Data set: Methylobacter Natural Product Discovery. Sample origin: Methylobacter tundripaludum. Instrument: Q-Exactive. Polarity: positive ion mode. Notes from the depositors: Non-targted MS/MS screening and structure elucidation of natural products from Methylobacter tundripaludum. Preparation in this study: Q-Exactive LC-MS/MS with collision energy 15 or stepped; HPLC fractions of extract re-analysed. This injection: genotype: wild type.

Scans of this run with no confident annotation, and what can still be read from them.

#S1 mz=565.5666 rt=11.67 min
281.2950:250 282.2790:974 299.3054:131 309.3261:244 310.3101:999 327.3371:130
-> Likely N-[2-(hexadecanoylamino)ethyl]octadecanamide, CCCCCCCCCCCCCCCCCC(=O)NCCNC(=O)CCCCCCCCCCCCCCC or a close isomer (C36H72N2O2, [M+H]+). Likely class: Fatty Acyls.
Assigned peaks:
  327.3371 C20H43N2O+
  310.3101 C20H40NO+
  309.3261 C20H41N2+
  299.3054 C18H39N2O+
  282.2790 C18H36NO+
  281.2950 C18H37N2+
Structure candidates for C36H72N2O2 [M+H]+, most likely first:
  0.73 N-[2-(hexadecanoylamino)ethyl]octadecanamide, CCCCCCCCCCCCCCCCCC(=O)NCCNC(=O)CCCCCCCCCCCCCCC
  0.27 not listed

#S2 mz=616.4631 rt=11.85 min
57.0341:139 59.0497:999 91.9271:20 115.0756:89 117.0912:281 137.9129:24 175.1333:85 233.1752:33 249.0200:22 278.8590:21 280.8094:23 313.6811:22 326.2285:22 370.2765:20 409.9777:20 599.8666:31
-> Likely PPG (10), CC(O)COC(C)COC(C)COC(C)COC(C)COC(C)COC(C)COC(C)COC(C)COC(C)CO (C30H62O11, [M+NH4]+). Likely class: Organooxygen compounds.
Assigned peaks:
  175.1333 C9H19O3+
  117.0912 C6H13O2+
  115.0756 C6H11O2+
  59.0497 C3H7O+
  57.0341 C3H5O+
Structure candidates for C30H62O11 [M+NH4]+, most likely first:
  0.71 PPG (10), CC(O)COC(C)COC(C)COC(C)COC(C)COC(C)COC(C)COC(C)COC(C)COC(C)CO
  0.06 CC(O)COC(C)COC(C)COC(C)COC(C)COCC(C)OCC(C)OCC(C)OCC(C)OCC(C)O
  0.23 not listed

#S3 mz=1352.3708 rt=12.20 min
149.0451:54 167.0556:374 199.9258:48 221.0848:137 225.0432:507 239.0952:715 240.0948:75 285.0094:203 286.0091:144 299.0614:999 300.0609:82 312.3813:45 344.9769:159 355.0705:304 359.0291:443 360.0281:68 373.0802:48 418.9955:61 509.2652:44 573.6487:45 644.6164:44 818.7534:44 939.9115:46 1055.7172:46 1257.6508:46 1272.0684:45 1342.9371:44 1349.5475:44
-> Reads as siloxane background ion.

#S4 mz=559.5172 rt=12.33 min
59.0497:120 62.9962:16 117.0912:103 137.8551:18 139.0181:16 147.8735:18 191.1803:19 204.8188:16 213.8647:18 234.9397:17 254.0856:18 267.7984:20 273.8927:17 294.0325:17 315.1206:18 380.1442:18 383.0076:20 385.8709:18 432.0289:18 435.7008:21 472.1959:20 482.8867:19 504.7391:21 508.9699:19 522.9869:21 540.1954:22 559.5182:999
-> Fragments with one fitting formula: 117.0912 C6H13O2+, 59.0497 C3H7O+. Formula: undetermined. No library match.

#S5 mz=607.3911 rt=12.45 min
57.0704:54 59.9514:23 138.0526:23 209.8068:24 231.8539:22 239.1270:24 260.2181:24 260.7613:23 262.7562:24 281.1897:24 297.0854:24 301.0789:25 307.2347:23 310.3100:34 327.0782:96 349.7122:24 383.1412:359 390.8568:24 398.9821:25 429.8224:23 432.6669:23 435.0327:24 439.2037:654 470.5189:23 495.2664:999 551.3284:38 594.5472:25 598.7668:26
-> Likely formula C38H55O4P ([M+H]+, ion C38H56O4P+).
Assigned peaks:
  495.2664 C30H40O4P+ (loss of C8H16)
  439.2037 C26H32O4P+ (loss of C12H24)
  383.1412 C22H24O4P+
  327.0782 C18H16O4P+
  57.0704 C4H9+
Structure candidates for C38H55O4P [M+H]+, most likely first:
  0.16 CC(C)(C)c1ccc(OP(=O)(Oc2ccc(C(C)(C)C)cc2C(C)(C)C)Oc2ccc(C(C)(C)C)cc2C(C)(C)C)cc1 (in silico)
  0.04 (2-tert-butylphenyl) bis(2,4-ditert-butylphenyl) phosphate, CC(C)(C)c1ccc(OP(=O)(Oc2ccccc2C(C)(C)C)Oc2ccc(C(C)(C)C)cc2C(C)(C)C)c(C(C)(C)C)c1
  0.80 not listed

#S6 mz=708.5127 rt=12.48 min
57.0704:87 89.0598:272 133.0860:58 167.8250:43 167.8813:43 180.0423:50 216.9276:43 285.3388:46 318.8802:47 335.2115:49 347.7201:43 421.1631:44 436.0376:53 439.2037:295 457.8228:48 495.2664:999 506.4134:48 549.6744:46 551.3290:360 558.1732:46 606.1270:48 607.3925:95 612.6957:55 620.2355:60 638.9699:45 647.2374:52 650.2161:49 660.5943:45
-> Fragments with one fitting formula: 133.0860 C6H13O3+, 89.0598 C4H9O2+, 57.0704 C4H9+. Commonly read as 89.0598 (polyethylene glycol unit), though other structures fit. Formula: undetermined. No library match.

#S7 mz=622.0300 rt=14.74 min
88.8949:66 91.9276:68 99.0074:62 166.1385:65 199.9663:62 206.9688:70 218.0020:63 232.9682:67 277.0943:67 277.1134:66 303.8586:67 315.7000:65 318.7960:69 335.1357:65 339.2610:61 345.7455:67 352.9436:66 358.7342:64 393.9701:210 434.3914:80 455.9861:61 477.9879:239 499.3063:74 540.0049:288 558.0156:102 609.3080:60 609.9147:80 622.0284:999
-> Precursor loses CH2O2 + H2O to 558.0156. Fragments with one fitting formula: 99.0074 C4H3O3+. Formula: undetermined. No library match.

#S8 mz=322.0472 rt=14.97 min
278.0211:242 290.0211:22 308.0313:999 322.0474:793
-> Candidate ion formulas, none certain: C15H13ClNO5+ (100% of fragment height). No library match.
